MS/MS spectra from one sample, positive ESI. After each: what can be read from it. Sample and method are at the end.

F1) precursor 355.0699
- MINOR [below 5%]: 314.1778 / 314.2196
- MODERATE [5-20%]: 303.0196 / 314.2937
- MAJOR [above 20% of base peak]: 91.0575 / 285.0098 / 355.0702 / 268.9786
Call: Reads as siloxane background ion. Observed at 0.2 min.

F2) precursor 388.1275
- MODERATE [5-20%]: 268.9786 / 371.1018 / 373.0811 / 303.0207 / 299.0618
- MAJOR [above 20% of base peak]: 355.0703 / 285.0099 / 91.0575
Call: Reads as siloxane background ion. Observed at 0.2 min.

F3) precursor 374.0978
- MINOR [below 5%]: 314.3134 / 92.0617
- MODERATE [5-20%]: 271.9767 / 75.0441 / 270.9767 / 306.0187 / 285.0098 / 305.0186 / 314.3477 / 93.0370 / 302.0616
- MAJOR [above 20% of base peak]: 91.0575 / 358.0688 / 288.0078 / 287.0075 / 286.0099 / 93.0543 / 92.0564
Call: Low-mass fragments fit 93.0543 C3H9O3+, 75.0441 C3H7O2+. Observed at 0.4 min.

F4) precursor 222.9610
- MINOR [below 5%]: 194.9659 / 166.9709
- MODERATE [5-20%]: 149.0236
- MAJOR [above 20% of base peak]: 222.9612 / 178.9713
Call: Reads as inorganic or metal-containing ion. Observed at 0.6 min.

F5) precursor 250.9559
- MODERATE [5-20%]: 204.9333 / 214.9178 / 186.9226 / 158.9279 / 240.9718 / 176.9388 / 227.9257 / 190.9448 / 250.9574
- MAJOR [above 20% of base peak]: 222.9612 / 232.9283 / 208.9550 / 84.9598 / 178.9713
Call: Reads as inorganic or metal-containing ion. Observed at 0.6 min.

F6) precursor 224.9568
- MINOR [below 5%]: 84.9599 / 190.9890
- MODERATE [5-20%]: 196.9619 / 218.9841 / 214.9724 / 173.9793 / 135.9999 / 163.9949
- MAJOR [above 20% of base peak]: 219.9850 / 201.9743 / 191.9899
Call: Reads as inorganic or metal-containing ion. Observed at 0.6 min.

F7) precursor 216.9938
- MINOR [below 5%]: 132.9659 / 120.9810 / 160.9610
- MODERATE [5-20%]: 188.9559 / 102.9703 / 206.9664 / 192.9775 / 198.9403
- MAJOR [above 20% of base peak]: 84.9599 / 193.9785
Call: Reads as inorganic or metal-containing ion. Observed at 0.6 min.

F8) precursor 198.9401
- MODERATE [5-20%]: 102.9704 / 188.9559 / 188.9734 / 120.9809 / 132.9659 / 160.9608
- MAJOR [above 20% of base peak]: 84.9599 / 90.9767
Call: Reads as inorganic or metal-containing ion. Observed at 0.6 min.

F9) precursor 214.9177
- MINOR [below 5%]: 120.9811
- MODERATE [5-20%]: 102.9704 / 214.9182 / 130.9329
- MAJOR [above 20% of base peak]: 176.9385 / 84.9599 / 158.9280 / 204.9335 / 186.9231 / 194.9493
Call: Reads as inorganic or metal-containing ion. Observed at 0.6 min.

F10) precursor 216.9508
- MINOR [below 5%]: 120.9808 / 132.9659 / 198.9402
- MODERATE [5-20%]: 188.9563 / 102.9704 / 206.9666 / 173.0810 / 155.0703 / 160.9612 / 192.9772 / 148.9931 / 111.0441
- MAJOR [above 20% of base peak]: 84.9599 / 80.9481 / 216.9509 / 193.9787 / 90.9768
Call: Reads as inorganic or metal-containing ion. Observed at 0.6 min.

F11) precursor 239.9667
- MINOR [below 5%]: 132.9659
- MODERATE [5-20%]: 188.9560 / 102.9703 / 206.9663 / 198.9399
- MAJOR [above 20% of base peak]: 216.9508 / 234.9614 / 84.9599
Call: Reads as inorganic or metal-containing ion. Observed at 0.6 min.

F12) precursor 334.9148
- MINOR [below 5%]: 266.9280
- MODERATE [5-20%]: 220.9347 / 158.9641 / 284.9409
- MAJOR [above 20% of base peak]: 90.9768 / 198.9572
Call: Reads as inorganic or metal-containing ion. Observed at 0.6 min.

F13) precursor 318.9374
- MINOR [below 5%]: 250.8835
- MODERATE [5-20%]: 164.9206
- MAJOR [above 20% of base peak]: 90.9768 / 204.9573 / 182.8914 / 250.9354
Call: Reads as inorganic or metal-containing ion. Observed at 0.6 min.

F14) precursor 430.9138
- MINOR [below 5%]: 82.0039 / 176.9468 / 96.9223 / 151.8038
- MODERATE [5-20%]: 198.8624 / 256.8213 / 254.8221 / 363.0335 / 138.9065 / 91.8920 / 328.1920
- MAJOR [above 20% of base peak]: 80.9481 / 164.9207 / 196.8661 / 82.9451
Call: Reads as inorganic or metal-containing ion. Observed at 0.7 min.

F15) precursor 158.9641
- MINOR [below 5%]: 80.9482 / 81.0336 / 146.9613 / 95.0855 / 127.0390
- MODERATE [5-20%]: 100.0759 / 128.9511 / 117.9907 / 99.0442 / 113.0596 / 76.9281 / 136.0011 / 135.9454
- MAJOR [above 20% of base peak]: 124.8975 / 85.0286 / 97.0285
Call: Reads as inorganic or metal-containing ion. This scan alone may not settle the call. Observed at 0.7 min.

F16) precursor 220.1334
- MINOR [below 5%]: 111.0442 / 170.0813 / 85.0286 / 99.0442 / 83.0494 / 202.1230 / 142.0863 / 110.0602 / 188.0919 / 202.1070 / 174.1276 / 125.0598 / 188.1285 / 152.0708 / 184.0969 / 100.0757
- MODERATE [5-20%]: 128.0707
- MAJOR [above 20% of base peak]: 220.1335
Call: C13H18NO2+; most likely C13H17NO2 as [M+H]+. No structure assigned. Observed at 0.7 min.
Fragment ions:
  220.1335: precursor
  202.1230: C13H16NO+ (H2O lost)
  174.1276: C12H16N+ (CH2O2 lost)
  152.0708: C8H10NO2+ (C5H8 lost)
  142.0863: C7H12NO2+ (C6H6 lost)
  128.0707: C6H10NO2+ (C7H8 lost)
  125.0598: C7H9O2+ (C6H9N lost)
  111.0442: C6H7O2+
  110.0602: C6H8NO+
  100.0757: C5H10NO+
  99.0442: C5H7O2+
  85.0286: C4H5O2+
  83.0494: C5H7O+

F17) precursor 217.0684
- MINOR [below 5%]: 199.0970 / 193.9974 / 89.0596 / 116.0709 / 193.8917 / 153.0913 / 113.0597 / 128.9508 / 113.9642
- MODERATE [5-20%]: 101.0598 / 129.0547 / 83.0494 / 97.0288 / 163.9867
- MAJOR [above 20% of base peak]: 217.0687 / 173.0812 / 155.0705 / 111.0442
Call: The ion is C7H14NaO6+. This scan alone may not settle the call. Observed at 0.8 min.

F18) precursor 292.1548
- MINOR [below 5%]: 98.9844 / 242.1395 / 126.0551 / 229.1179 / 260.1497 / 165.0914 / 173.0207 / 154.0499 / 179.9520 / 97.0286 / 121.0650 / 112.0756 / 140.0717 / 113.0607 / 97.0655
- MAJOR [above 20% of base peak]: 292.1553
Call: Best ion formula, uncertain: C16H22NO4+. This scan alone may not settle the call. Observed at 0.8 min.
Possible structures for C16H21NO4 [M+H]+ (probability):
  4-cyano-4-(3,4-dimethoxyphenyl)-5-methylhexanoic acid, COc1ccc(C(C#N)(CCC(=O)O)C(C)C)cc1OC 0.13
  CCC12c3c4ccc(O)c3OC1C(O)CCC2(O)C(N)C4 0.04
  none of these 0.83
Fragment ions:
  292.1553: precursor
  242.1395: C12H20NO4+ (C4H2 lost)
  165.0914: C10H13O2+
  154.0499: C7H8NO3+
  126.0551: C6H8NO2+
  121.0650: C8H9O+
  113.0607: C6H9O2+
  112.0756: C6H10NO+
  97.0655: C6H9O+
  97.0286: C5H5O2+

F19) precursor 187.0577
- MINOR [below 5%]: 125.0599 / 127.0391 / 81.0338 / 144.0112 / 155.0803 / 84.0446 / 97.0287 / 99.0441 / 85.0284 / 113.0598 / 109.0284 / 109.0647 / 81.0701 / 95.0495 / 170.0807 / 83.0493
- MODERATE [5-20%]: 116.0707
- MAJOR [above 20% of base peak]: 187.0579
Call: C6H12NaO5+; most likely C6H12O5 as [M+Na]+. No structure assigned. Observed at 0.9 min.

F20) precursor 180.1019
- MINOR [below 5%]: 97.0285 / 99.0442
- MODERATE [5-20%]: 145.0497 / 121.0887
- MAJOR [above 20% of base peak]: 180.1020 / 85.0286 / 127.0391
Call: Low-mass fragments fit 99.0442 C5H7O2+, 97.0285 C5H5O2+, 85.0286 C4H5O2+. Observed at 0.9 min.

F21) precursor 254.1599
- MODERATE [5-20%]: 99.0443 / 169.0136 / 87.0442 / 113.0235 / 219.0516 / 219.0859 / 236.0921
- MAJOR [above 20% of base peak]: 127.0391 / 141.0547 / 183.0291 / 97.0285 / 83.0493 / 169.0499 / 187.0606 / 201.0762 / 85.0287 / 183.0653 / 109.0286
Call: Best ion formula, uncertain: C10H24NO6+. This spectrum alone may not be enough to confirm it. Observed at 0.9 min.
Possible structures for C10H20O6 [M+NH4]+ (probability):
  2-[2-(2-methoxyethoxy)ethoxy]ethyl 2-methoxyacetate, COCCOCCOCCOC(=O)COC 0.10
  methyl 2-[2-[2-(2-methoxyethoxy)ethoxy]ethoxy]acetate, COCCOCCOCCOCC(=O)OC 0.08
  COCCOCCOCCOC(=O)C(C)O (in silico) 0.08
  none of these 0.74
Fragment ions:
  141.0547: C7H9O3+
  127.0391: C6H7O3+
  113.0235: C5H5O3+
  109.0286: C6H5O2+
  99.0443: C5H7O2+
  97.0285: C5H5O2+
  87.0442: C4H7O2+
  85.0287: C4H5O2+
  83.0493: C5H7O+

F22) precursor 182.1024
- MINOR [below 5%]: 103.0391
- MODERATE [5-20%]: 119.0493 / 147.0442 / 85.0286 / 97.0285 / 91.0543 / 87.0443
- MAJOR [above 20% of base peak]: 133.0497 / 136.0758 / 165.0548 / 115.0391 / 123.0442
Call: C6H16NO5+; most likely C6H12O5 as [M+NH4]+. No structure assigned. Much of the strong signal is not assigned to this ion. Observed at 0.9 min.

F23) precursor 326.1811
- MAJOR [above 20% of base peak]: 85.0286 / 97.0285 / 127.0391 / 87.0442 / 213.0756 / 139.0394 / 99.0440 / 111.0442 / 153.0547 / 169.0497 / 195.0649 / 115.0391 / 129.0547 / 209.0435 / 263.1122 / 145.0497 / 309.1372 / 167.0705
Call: Best ion formula, uncertain: C13H28NO8+. This spectrum alone may not be enough to confirm it. Observed at 0.9 min.
Fragment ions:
  263.1122: C11H19O7+ (C2H9NO lost)
  213.0756: C10H13O5+
  195.0649: C10H11O4+
  169.0497: C8H9O4+
  167.0705: C9H11O3+
  153.0547: C8H9O3+
  145.0497: C6H9O4+
  139.0394: C7H7O3+
  129.0547: C6H9O3+
  127.0391: C6H7O3+
  115.0391: C5H7O3+
  111.0442: C6H7O2+
  99.0440: C5H7O2+
  97.0285: C5H5O2+
  87.0442: C4H7O2+
  85.0286: C4H5O2+

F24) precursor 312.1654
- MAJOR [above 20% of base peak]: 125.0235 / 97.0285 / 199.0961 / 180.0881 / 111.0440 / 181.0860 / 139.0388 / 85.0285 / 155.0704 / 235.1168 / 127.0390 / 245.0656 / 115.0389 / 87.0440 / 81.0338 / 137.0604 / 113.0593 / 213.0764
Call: Best ion formula, uncertain: C12H26NO8+. This ion alone may not settle the call. Observed at 0.9 min.
Fragment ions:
  213.0764: C10H13O5+ (C2H13NO3 lost)
  199.0961: C10H15O4+
  181.0860: C10H13O3+
  155.0704: C8H11O3+
  139.0388: C7H7O3+
  137.0604: C8H9O2+
  127.0390: C6H7O3+
  125.0235: C6H5O3+
  115.0389: C5H7O3+
  113.0593: C6H9O2+
  111.0440: C6H7O2+
  97.0285: C5H5O2+
  87.0440: C4H7O2+
  85.0285: C4H5O2+
  81.0338: C5H5O+

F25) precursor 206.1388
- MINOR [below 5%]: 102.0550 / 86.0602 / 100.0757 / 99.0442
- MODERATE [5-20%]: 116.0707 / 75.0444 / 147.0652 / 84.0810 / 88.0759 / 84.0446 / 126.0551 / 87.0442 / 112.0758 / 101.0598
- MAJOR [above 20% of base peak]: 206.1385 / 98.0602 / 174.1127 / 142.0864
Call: The ion is C9H20NO4+. This scan alone may not settle the call. Observed at 1.0 min.
Fragment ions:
  206.1385: precursor
  174.1127: C8H16NO3+ (CH4O lost)
  147.0652: C6H11O4+ (C3H9N lost)
  142.0864: C7H12NO2+ (C2H8O2 lost)
  126.0551: C6H8NO2+ (C3H12O2 lost)
  116.0707: C5H10NO2+ (C4H10O2 lost)
  112.0758: C6H10NO+ (C3H10O3 lost)
  102.0550: C4H8NO2+
  101.0598: C5H9O2+
  100.0757: C5H10NO+
  99.0442: C5H7O2+
  98.0602: C5H8NO+
  88.0759: C4H10NO+
  87.0442: C4H7O2+
  86.0602: C4H8NO+
  84.0810: C5H10N+
  84.0446: C4H6NO+
  75.0444: C3H7O2+

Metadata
Source given for the study: Ocean Environmental Samples
Mass spectrometer: Q Exactive
Run details: method: Q Exactive LC-MS
Dataset: 220420 PlumesBlooms EnvMetabOrbi
Repository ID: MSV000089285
